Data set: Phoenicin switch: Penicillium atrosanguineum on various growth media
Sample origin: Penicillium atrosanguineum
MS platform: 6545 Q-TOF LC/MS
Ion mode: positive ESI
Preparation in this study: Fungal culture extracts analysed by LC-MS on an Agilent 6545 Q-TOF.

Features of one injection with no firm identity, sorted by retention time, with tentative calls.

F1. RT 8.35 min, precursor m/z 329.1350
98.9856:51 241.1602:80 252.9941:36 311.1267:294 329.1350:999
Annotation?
Composition C17H22NaO5+; not identified further. Another ion of the same compound would help confirm this.

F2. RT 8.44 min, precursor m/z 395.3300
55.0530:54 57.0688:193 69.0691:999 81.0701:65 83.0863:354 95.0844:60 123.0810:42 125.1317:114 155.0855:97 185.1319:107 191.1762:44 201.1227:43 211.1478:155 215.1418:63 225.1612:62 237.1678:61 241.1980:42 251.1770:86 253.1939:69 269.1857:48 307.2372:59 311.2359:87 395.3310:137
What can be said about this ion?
C28H43O+; most likely C28H42O as [M+H]+. No structure assigned. Likely class: Steroids and steroid derivatives. Confidence 0.74.
Peak formulas, by exact mass: 395.3310: C28H43O+ (precursor) | 311.2359: C22H31O+ (loss of C6H12) | 253.1939: C19H25+ | 211.1478: C16H19+ | 185.1319: C14H17+ | 155.0855: C12H11+ | 125.1317: C9H17+ | 123.0810: C8H11O+ | 83.0863: C6H11+ | 81.0701: C6H9+ | 69.0691: C5H9+
Candidates, with the chance of each: CC(C)C(C)C=CC(C)C1CC=C2C3=C(CCC21C)C1(C)CCC(O)CC1=CC3 as [M+H]+: 17% | Cerevisterol, CC(C)C(C)C=CC(C)C1CCC2C3=CC(O)C4(O)CC(O)CCC4(C)C3CCC21C as [M+H-2H2O]+: 14% | other: 69%

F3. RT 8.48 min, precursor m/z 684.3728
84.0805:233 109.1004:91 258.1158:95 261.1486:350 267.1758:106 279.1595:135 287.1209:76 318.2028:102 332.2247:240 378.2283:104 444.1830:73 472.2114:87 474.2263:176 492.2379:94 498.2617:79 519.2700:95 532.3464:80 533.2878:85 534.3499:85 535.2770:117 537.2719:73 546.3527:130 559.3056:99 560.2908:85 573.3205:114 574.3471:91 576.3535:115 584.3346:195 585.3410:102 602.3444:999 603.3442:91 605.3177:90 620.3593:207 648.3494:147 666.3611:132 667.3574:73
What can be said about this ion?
Neutral losses: H2O to 666.3611. Small ions: 84.0805 C5H10N+. Often a marker: 84.0805 (lysine or pipecolate immonium); isomers are possible.

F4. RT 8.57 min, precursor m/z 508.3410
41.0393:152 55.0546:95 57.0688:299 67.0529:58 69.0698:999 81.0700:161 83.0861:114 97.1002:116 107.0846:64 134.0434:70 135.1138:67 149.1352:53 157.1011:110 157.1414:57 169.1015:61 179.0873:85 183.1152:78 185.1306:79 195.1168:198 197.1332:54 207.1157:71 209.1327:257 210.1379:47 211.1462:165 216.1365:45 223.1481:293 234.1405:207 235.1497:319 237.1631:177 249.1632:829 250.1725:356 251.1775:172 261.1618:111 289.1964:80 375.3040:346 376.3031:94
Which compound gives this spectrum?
Small ions: 169.1015 C13H13+, 157.1011 C12H13+, 81.0700 C6H9+, 69.0698 C5H9+, 55.0546 C4H7+.

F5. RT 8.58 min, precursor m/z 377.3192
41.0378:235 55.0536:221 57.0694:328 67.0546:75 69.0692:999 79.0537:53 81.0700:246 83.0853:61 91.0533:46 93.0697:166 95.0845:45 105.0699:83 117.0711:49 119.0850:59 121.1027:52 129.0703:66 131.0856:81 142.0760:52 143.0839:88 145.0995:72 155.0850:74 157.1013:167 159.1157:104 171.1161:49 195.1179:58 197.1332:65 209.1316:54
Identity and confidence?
Best ion formula, uncertain: C28H41+. Likely class: Steroids and steroid derivatives. This scan alone may not settle the call. Confidence 0.89.
Peak formulas, by exact mass: 209.1316: C16H17+ | 197.1332: C15H17+ | 171.1161: C13H15+ | 157.1013: C12H13+ | 155.0850: C12H11+ | 131.0856: C10H11+ | 129.0703: C10H9+ | 119.0850: C9H11+ | 105.0699: C8H9+ | 95.0845: C7H11+ | 93.0697: C7H9+ | 91.0533: C7H7+ | 83.0853: C6H11+ | 81.0700: C6H9+ | 79.0537: C6H7+ | 69.0692: C5H9+ | 67.0546: C5H7+ | 57.0694: C4H9+ | 55.0536: C4H7+ | 41.0378: C3H5+

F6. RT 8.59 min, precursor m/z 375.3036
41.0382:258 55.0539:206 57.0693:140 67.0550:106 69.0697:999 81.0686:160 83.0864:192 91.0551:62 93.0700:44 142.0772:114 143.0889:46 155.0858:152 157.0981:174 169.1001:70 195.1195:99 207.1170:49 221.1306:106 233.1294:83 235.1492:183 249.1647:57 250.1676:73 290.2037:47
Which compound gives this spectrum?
Composition C28H39+; not identified further. This scan alone may not settle the call. Confidence 0.98.
Peak formulas, by exact mass: 207.1170: C16H15+ | 169.1001: C13H13+ | 155.0858: C12H11+ | 142.0772: C11H10+• | 93.0700: C7H9+ | 91.0551: C7H7+ | 83.0864: C6H11+ | 69.0697: C5H9+ | 67.0550: C5H7+ | 57.0693: C4H9+ | 55.0539: C4H7+ | 41.0382: C3H5+

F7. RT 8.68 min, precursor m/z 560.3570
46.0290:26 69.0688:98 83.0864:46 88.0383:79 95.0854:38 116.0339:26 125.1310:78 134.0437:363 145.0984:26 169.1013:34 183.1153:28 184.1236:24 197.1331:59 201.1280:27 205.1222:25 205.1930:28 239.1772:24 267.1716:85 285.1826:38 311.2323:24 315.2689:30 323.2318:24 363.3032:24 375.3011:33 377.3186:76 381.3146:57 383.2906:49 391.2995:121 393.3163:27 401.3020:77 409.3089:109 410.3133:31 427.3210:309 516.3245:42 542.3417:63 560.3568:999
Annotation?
C32H50NO7+; most likely C32H49NO7 as [M+H]+. No structure assigned. This scan alone may not settle the call. Confidence 0.87.
Peak formulas, by exact mass: 560.3568: C32H50NO7+ (precursor) | 427.3210: C28H43O3+ | 409.3089: C28H41O2+ | 391.2995: C28H39O+ | 381.3146: C27H41O+ | 315.2689: C22H35O+ | 205.1222: C13H17O2+ | 201.1280: C14H17O+ | 197.1331: C15H17+ | 169.1013: C13H13+ | 134.0437: C4H8NO4+ | 116.0339: C4H6NO3+ | 95.0854: C7H11+ | 88.0383: C3H6NO2+ | 83.0864: C6H11+ | 46.0290: CH4NO+

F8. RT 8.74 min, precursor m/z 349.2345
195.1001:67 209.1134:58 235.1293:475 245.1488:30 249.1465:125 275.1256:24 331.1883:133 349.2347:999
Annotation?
Unknown.

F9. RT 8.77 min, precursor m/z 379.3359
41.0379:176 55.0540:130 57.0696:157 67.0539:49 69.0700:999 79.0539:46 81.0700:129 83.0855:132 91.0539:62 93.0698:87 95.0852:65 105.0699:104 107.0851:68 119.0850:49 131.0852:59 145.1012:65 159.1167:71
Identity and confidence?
Composition C28H43+; not identified further. Likely class: Steroids and steroid derivatives. This scan alone may not settle the call. Confidence 0.98.
Peak formulas, by exact mass: 159.1167: C12H15+ | 145.1012: C11H13+ | 131.0852: C10H11+ | 119.0850: C9H11+ | 107.0851: C8H11+ | 105.0699: C8H9+ | 95.0852: C7H11+ | 93.0698: C7H9+ | 91.0539: C7H7+ | 83.0855: C6H11+ | 81.0700: C6H9+ | 79.0539: C6H7+ | 69.0700: C5H9+ | 67.0539: C5H7+ | 57.0696: C4H9+ | 55.0540: C4H7+ | 41.0379: C3H5+
Candidates, with the chance of each: Ergosterol, CC(C)C(C)C=CC(C)C1CCC2C3=CC=C4CC(O)CCC4(C)C3CCC21C as [M+H-H2O]+: 23% | CC(C)C(C)C=CC(C)C1CCC2C3C(O)C=C4CC(O)CCC4(C)C3CCC12C as [M+H-2H2O]+: 7% | CC1=C(C=CC2=CCCC3(C)C2CCC3C(C)C=CC(C)C(C)C)CC(O)CC1 as [M+H-H2O]+: 4% | ergosta-7,22-diene-3beta,6beta-diol, CC(C)C(C)C=CC(C)C1CCC2C3=CC(O)C4CC(O)CCC4(C)C3CCC21C as [M+H-2H2O]+: 3% | other: 63%

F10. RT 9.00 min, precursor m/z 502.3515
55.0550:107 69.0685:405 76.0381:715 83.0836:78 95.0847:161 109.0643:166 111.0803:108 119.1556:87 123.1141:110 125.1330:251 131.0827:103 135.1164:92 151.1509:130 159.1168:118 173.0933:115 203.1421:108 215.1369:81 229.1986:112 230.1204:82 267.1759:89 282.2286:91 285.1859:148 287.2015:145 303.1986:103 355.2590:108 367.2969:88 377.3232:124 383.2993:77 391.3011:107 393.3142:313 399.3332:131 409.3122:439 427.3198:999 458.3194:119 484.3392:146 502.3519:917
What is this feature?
Best ion formula, uncertain: C30H48NO5+.

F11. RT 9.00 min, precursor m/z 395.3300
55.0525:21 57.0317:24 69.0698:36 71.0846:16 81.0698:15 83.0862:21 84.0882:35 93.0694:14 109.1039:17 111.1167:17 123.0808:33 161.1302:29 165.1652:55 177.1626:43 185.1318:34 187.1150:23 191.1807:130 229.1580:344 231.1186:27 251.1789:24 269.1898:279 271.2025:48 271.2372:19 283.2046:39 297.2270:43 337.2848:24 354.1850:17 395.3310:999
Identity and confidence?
Best ion formula, uncertain: C28H43O+. Confidence 0.66.
Peak formulas, by exact mass: 395.3310: C28H43O+ (precursor) | 283.2046: C20H27O+ | 269.1898: C19H25O+ | 251.1789: C19H23+ | 229.1580: C16H21O+ | 185.1318: C14H17+ | 123.0808: C8H11O+ | 111.1167: C8H15+ | 93.0694: C7H9+ | 83.0862: C6H11+ | 81.0698: C6H9+ | 71.0846: C5H11+ | 69.0698: C5H9+
Candidates, with the chance of each: Cerevisterol, CC(C)C(C)C=CC(C)C1CCC2C3=CC(O)C4(O)CC(O)CCC4(C)C3CCC21C as [M+H-2H2O]+: 25% | CC(=CCC(C)C)C(C)C1CCC2C3=CC(=O)C45CC4CCC5(C)C3CCC21C as [M+H]+: 3% | other: 72%

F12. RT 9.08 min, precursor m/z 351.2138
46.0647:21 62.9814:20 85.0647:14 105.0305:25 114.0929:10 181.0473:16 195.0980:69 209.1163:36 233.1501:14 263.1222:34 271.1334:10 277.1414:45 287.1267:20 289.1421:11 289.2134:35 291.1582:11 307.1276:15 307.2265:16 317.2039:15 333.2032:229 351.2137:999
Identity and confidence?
Best ion formula, uncertain: C18H32NaO5+. Confidence 0.53.
Peak formulas, by exact mass: 351.2137: C18H32NaO5+ (precursor) | 333.2032: C18H30NaO4+ (loss of H2O) | 289.2134: C17H30NaO2+ (loss of CH2O3) | 277.1414: C14H22NaO4+ (loss of C4H10O) | 233.1501: C13H22NaO2+ | 209.1163: C12H17O3+ | 181.0473: C7H10NaO4+ | 105.0305: C5H6NaO+ | 85.0647: C5H9O+

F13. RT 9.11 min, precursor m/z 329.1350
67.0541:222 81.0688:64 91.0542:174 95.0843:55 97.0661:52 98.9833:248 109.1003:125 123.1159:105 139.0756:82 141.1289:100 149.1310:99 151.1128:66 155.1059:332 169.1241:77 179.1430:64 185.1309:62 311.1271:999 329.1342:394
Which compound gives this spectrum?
Best ion formula, uncertain: C17H22NaO5+. This scan alone may not settle the call. Confidence 0.86.
Peak formulas, by exact mass: 329.1342: C17H22NaO5+ (precursor) | 179.1430: C12H19O+ | 155.1059: C9H15O2+ | 139.0756: C8H11O2+ | 123.1159: C9H15+ | 109.1003: C8H13+ | 91.0542: C7H7+ | 67.0541: C5H7+

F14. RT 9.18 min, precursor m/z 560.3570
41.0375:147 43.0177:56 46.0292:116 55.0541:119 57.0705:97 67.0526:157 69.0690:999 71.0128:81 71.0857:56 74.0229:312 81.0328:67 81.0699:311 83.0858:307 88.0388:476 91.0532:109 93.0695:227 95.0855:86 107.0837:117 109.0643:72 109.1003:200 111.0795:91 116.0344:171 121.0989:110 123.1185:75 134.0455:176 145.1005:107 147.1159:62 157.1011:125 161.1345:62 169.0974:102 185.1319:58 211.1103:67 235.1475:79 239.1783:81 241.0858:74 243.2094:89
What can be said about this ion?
C32H50NO7+; most likely C32H49NO7 as [M+H]+. No structure assigned. Likely class: Steroids and steroid derivatives. Confidence 0.90.
Peak formulas, by exact mass: 241.0858: C15H13O3+ | 239.1783: C18H23+ | 235.1475: C18H19+ | 185.1319: C14H17+ | 157.1011: C12H13+ | 147.1159: C11H15+ | 145.1005: C11H13+ | 134.0455: C4H8NO4+ | 116.0344: C4H6NO3+ | 111.0795: C7H11O+ | 109.1003: C8H13+ | 109.0643: C7H9O+ | 95.0855: C7H11+ | 93.0695: C7H9+ | 91.0532: C7H7+ | 88.0388: C3H6NO2+ | 83.0858: C6H11+ | 81.0699: C6H9+ | 81.0328: C5H5O+ | 74.0229: C2H4NO2+ | 71.0857: C5H11+ | 71.0128: C3H3O2+ | 69.0690: C5H9+ | 57.0705: C4H9+ | 55.0541: C4H7+ | 46.0292: CH4NO+ | 43.0177: C2H3O+

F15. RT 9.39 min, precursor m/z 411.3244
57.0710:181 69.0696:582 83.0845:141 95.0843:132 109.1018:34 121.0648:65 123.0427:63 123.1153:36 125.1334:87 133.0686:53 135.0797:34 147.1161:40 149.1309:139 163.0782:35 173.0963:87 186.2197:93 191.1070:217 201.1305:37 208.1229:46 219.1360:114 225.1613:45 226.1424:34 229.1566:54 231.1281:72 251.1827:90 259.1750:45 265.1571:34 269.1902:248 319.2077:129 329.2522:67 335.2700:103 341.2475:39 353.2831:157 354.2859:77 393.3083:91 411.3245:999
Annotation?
Composition C28H43O2+; not identified further. This scan alone may not settle the call. Confidence 0.98.
Peak formulas, by exact mass: 411.3245: C28H43O2+ (precursor) | 353.2831: C25H37O+ (loss of C3H6O) | 341.2475: C23H33O2+ (loss of C5H10) | 269.1902: C19H25O+ | 191.1070: C12H15O2+ | 173.0963: C12H13O+ | 147.1161: C11H15+ | 135.0797: C9H11O+ | 121.0648: C8H9O+ | 109.1018: C8H13+ | 83.0845: C6H11+ | 69.0696: C5H9+
Candidates for C28H42O2 [M+H]+, with the chance of each: CC(C)C(C)C=CC(C)C1CCC2C3=CC(=O)C4(O)CC=CCC4(C)C3CCC21C: 10% | cyathisterone, CC(C)C(C)C=CC(C)C1CCC2C3=CC(=O)C4CC(=O)CCC4(C)C3CCC21C: 7% | other: 83%

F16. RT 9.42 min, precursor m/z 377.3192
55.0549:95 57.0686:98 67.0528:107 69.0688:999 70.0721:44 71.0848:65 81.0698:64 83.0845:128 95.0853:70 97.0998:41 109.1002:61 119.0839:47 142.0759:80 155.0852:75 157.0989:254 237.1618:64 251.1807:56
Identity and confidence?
Composition C28H41+; not identified further. Likely class: Steroids and steroid derivatives. This scan alone may not settle the call. Confidence 0.94.
Peak formulas, by exact mass: 155.0852: C12H11+ | 109.1002: C8H13+ | 95.0853: C7H11+ | 83.0845: C6H11+ | 81.0698: C6H9+ | 71.0848: C5H11+ | 69.0688: C5H9+ | 55.0549: C4H7+
